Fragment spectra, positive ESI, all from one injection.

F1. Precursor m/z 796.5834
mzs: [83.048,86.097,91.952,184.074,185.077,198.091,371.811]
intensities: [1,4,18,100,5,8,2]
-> Best ion formula, uncertain: C45H83NO8P+. Class: Glycerophospholipids. RT = 8.8 min Energy setting: 27.5.
Fragment ions: 184.074 C5H15NO4P+ | 86.097 C5H12N+

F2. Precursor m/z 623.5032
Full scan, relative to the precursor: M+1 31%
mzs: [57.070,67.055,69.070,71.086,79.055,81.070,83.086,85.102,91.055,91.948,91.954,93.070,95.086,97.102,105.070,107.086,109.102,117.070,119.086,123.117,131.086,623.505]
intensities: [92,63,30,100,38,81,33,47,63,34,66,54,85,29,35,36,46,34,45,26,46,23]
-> Best ion formula, uncertain: C41H67O4+. RT = 8.8 min Energy setting: 27.5.
Fragment ions: 623.505 C41H67O4+ precursor | 131.086 C10H11+ | 123.117 C9H15+ | 119.086 C9H11+ | 117.070 C9H9+ | 109.102 C8H13+ | 107.086 C8H11+ | 105.070 C8H9+ | 97.102 C7H13+ | 95.086 C7H11+ | 93.070 C7H9+ | 91.055 C7H7+ | 85.102 C6H13+ | 83.086 C6H11+ | 81.070 C6H9+ | 79.055 C6H7+ | 71.086 C5H11+ | 69.070 C5H9+ | 67.055 C5H7+ | 57.070 C4H9+

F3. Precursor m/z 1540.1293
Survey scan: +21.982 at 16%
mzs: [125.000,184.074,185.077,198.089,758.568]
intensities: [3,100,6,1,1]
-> Best ion formula, uncertain: C86H161N2O16P2+. RT = 8.8 min Energy setting: 27.5.
Fragment ions: 184.074 C5H15NO4P+

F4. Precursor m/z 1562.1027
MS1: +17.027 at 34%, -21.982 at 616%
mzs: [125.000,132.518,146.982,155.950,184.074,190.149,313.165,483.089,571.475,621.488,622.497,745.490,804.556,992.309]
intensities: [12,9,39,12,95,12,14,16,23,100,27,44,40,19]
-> Best ion formula, uncertain: C86H160N2NaO16P2+. Another ion of the same compound would help confirm this. Much of the strong signal is not assigned to this ion. RT = 8.8 min Energy setting: 27.5.

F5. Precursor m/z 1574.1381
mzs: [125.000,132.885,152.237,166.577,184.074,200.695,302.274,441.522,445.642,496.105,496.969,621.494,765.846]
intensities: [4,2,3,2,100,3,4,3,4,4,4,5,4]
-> A weak lead: PC 34:1;O, C42H82NO9P, [2M+Na]+. Another ion of the same compound would help confirm this. RT = 8.8 min Energy setting: 27.5.

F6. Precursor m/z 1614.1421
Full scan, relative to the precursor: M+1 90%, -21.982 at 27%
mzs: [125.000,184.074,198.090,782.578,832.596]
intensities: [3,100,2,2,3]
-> Best ion formula, uncertain: C90H164N2NaO16P2+. RT = 8.8 min Energy setting: 27.5.

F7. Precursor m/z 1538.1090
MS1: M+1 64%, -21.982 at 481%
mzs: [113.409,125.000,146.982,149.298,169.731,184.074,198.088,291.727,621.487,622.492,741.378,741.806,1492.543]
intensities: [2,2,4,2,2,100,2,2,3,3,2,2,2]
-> Lipid PC 34:2 (C42H80NO8P, [2M+Na]+); chains and positions are not fixed. Another ion of the same compound would help confirm this. RT = 8.8 min Energy setting: 27.5.

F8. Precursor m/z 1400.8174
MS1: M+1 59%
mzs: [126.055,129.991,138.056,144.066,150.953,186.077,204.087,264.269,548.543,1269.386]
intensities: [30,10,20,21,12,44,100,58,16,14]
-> [M+H]+ of C67H121N3O27; a weak lead is CCCCCCCCCCCCCC=CC(O)C(COC1OC(CO)C(OC2OC(CO)C(OC3OC(CO)C(O)C(O)C3NC(C)=O)C(OC3(C(=O)O)CC(O)C(NC(=O)CO)C(C(O)C(O)CO)O3)C2O)C(O)C1O)NC(=O)CCCCCCCCCCCCCCCCC or something close to it. Class: Sphingolipids. RT = 8.8 min Energy setting: 27.5.
Chance of each structure for C67H121N3O27 [M+H]+: CCCCCCCCCCCCCC=CC(O)C(COC1OC(CO)C(OC2OC(CO)C(OC3OC(CO)C(O)C(O)C3NC(C)=O)C(OC3(C(=O)O)CC(O)C(NC(=O)CO)C(C(O)C(O)CO)O3)C2O)C(O)C1O)NC(=O)CCCCCCCCCCCCCCCCC (35%) | GM2 t18:0/18:1, CCCCCCCCCCCC=CCCCCC(=O)NC(COC1OC(CO)C(OC2OC(CO)C(OC3OC(CO)C(O)C(O)C3NC(C)=O)C(OC3(C(=O)O)CC(O)C(NC(C)=O)C(C(O)C(O)CO)O3)C2O)C(O)C1O)C(O)C(O)CCCCCCCCCCCCCC (21%) | other (44%)
Fragment ions: 264.269 C18H34N+ | 204.087 C8H14NO5+ | 186.077 C8H12NO4+ | 144.066 C6H10NO3+ | 138.056 C7H8NO2+ | 129.991 C4H2O5+• | 126.055 C6H8NO2+

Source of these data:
Sample origin: Mus musculus
Instrument: Thermo Q Exactive Orbitrap
Material: blood plasma
Treatment: vehicle
Medium: high-fat diet
Run details: sample source: Plasma; diet: HFD; chromatography: Reversed phase; Thermo Acclaim C30 (150 x 2.1mm,3um)
Data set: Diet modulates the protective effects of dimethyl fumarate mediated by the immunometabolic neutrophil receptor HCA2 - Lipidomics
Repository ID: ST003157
